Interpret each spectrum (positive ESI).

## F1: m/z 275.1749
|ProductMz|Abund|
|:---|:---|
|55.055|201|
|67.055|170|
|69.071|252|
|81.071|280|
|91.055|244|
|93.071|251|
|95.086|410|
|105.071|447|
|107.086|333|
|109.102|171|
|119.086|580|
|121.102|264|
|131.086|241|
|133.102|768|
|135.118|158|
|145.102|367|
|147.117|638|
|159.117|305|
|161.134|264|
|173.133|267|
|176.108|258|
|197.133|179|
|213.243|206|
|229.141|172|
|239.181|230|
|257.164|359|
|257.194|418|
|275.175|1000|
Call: Best ion formula, uncertain: C16H23N2O2+. Confidence 0.56. It comes off at 12.1 min.
Assigned peaks: 55.055: C4H7+; 67.055: C5H7+; 69.071: C5H9+; 81.071: C6H9+ (loss of C10H14N2O2); 91.055: C7H7+ (loss of C9H16N2O2); 93.071: C7H9+ (loss of C9H14N2O2); 95.086: C7H11+ (loss of C9H12N2O2); 105.071: C8H9+ (loss of C8H14N2O2); 107.086: C8H11+ (loss of C8H12N2O2); 109.102: C8H13+ (loss of C8H10N2O2); 119.086: C9H11+ (loss of C7H12N2O2); 121.102: C9H13+ (loss of C7H10N2O2); 131.086: C10H11+ (loss of C6H12N2O2); 133.102: C10H13+ (loss of C6H10N2O2); 135.118: C10H15+ (loss of C6H8N2O2); 145.102: C11H13+ (loss of C5H10N2O2); 147.117: C11H15+ (loss of C5H8N2O2); 159.117: C12H15+ (loss of C4H8N2O2); 161.134: C12H17+ (loss of C4H6N2O2); 173.133: C13H17+ (loss of C3H6N2O2); 176.108: C11H14NO+ (loss of C5H9NO); 197.133: C15H17+ (loss of CH6N2O2); 275.175: C16H23N2O2+ (precursor)

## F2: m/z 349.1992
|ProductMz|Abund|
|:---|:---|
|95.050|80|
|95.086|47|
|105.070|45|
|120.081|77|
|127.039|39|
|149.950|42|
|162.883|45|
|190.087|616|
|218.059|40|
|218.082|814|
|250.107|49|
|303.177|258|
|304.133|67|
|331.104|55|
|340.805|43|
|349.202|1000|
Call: Low-mass fragments fit 120.081 C8H10N+, 105.070 C8H9+, 95.086 C7H11+, 95.050 C6H7O+. It comes off at 12.2 min.

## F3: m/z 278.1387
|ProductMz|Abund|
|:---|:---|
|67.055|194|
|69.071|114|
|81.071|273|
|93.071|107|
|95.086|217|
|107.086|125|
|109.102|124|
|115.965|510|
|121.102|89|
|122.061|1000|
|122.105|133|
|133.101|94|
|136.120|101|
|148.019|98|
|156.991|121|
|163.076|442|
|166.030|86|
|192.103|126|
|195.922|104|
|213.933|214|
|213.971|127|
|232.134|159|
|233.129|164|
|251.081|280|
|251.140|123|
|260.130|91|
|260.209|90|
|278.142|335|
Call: Ion C15H20NO4+, likely [M+H]+ of C15H19NO4; structure open. Confidence 0.84. It comes off at 12.1 min.
Assigned peaks: 67.055: C5H7+; 69.071: C5H9+; 81.071: C6H9+ (loss of C9H11NO4); 93.071: C7H9+ (loss of C8H11NO4); 95.086: C7H11+ (loss of C8H9NO4); 107.086: C8H11+ (loss of C7H9NO4); 109.102: C8H13+ (loss of C7H7NO4); 121.102: C9H13+ (loss of C6H7NO4); 122.061: C7H8NO+ (loss of C8H12O3); 133.101: C10H13+ (loss of C5H7NO4); 163.076: C10H11O2+ (loss of C5H9NO2); 192.103: C11H14NO2+ (loss of C4H6O2); 232.134: C14H18NO2+ (loss of CH2O2); 260.130: C15H18NO3+ (loss of H2O); 278.142: C15H20NO4+ (precursor)

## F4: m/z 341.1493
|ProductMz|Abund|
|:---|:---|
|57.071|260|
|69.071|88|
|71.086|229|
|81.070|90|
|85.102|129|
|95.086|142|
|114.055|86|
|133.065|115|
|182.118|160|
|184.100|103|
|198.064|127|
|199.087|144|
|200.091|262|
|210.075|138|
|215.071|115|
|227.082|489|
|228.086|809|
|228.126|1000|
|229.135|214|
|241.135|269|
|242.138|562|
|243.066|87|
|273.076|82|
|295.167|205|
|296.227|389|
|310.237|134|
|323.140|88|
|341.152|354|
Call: Ion C19H21N2O4+, likely [M+H]+ of C19H20N2O4; structure open. Confidence 0.78. It comes off at 12.1 min.
Assigned peaks: 57.071: C4H9+; 69.071: C5H9+; 71.086: C5H11+; 81.070: C6H9+; 85.102: C6H13+; 95.086: C7H11+; 114.055: C5H8NO2+; 133.065: C9H9O+; 182.118: C10H16NO2+ (loss of C9H5NO2); 184.100: C12H12N2+•; 198.064: C8H10N2O4+•; 199.087: C12H11N2O+ (loss of C7H10O3); 215.071: C13H11O3+ (loss of C6H10N2O); 227.082: C13H11N2O2+ (loss of C6H10O2); 228.126: C14H16N2O+•; 229.135: C14H17N2O+ (loss of C5H4O3); 241.135: C15H17N2O+ (loss of C4H4O3); 243.066: C14H11O4+ (loss of C5H10N2); 323.140: C19H19N2O3+ (loss of H2O); 341.152: C19H21N2O4+ (precursor)

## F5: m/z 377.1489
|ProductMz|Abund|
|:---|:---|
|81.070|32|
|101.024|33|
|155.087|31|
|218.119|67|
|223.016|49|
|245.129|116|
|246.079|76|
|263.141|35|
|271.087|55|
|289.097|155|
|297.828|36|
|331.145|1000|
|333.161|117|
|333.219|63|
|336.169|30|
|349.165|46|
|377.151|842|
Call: Neutral losses: CO2 to 333.161, CH2O2 to 331.145. Ranked ion formulas (unconfirmed): C22H21N2O4+ (64% of fragment height); C18H27NaO5P+ (68% of fragment height). Top candidate: [M+H]+ of C22H20N2O4. If C22H21N2O4+: fragments: 333.161 C21H21N2O2+, 331.145 C21H19N2O2+, 271.087 C18H11N2O+, 245.129 C14H17N2O2+, 218.119 C13H16NO2+. It comes off at 12.2 min.

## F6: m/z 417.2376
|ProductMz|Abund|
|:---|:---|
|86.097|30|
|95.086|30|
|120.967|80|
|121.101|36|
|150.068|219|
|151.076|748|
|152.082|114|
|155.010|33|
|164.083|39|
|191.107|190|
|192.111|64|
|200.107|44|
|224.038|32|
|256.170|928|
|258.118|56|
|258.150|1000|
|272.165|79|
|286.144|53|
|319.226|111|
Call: Ranked ion formulas (unconfirmed): C23H33N2O5+ (75% of fragment height). It comes off at 12.1 min.

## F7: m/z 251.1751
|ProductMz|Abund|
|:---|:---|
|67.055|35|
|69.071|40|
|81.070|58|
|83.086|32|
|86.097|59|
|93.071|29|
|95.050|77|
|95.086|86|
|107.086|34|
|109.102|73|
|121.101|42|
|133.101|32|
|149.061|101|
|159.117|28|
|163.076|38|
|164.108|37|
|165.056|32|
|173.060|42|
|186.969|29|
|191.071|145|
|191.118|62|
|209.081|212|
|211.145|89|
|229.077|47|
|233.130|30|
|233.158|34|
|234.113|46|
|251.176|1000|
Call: Best ion formula, uncertain: C14H23N2O2+. This spectrum alone may not be enough to confirm it. Confidence 0.69. It comes off at 12.1 min.
Assigned peaks: 67.055: C5H7+ (loss of C9H16N2O2); 69.071: C5H9+ (loss of C9H14N2O2); 81.070: C6H9+ (loss of C8H14N2O2); 83.086: C6H11+ (loss of C8H12N2O2); 86.097: C5H12N+ (loss of C9H11NO2); 93.071: C7H9+ (loss of C7H14N2O2); 95.050: C6H7O+ (loss of C8H16N2O); 95.086: C7H11+ (loss of C7H12N2O2); 107.086: C8H11+ (loss of C6H12N2O2); 109.102: C8H13+ (loss of C6H10N2O2); 121.101: C9H13+ (loss of C5H10N2O2); 133.101: C10H13+ (loss of C4H10N2O2); 149.061: C9H9O2+ (loss of C5H14N2); 159.117: C12H15+ (loss of C2H8N2O2); 163.076: C10H11O2+ (loss of C4H12N2); 164.108: C10H14NO+ (loss of C4H9NO); 191.118: C11H15N2O+ (loss of C3H8O); 211.145: C11H19N2O2+ (loss of C3H4); 251.176: C14H23N2O2+ (precursor)

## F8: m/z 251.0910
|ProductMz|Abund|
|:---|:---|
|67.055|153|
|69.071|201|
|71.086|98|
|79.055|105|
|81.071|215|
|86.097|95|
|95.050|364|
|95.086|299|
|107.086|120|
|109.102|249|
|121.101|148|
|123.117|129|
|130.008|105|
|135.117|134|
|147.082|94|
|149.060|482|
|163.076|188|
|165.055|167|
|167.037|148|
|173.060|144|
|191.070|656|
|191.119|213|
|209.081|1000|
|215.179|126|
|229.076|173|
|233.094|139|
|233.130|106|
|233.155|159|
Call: Ion C13H15O5+, likely [M+H]+ of C13H14O5; structure open. Confidence 0.84. It comes off at 12.2 min.
Assigned peaks: 67.055: C5H7+ (loss of C8H8O5); 69.071: C5H9+ (loss of C8H6O5); 71.086: C5H11+ (loss of C8H4O5); 79.055: C6H7+ (loss of C7H8O5); 81.071: C6H9+ (loss of C7H6O5); 95.050: C6H7O+ (loss of C7H8O4); 95.086: C7H11+ (loss of C6H4O5); 107.086: C8H11+ (loss of C5H4O5); 121.101: C9H13+ (loss of C4H2O5); 135.117: C10H15+ (loss of C3O5); 147.082: C10H11O+ (loss of C3H4O4); 149.060: C9H9O2+ (loss of C4H6O3); 163.076: C10H11O2+ (loss of C3H4O3); 165.055: C9H9O3+ (loss of C4H6O2); 173.060: C11H9O2+ (loss of C2H6O3); 191.070: C11H11O3+ (loss of C2H4O2); 209.081: C11H13O4+ (loss of C2H2O)

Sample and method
Source given for the study: cereal vinegar sediment (food)
Instrument: Q Exactive HF-X
Study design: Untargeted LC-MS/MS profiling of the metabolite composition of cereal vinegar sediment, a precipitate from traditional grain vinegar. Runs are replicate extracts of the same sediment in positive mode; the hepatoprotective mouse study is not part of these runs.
Material: cereal vinegar sediment
Extract: 80% methanol
Method: positive mode, HSS T3, Q Exactive HF-X
Title: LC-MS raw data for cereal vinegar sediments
Keywords: cereal vinegar sediment, LC-MS
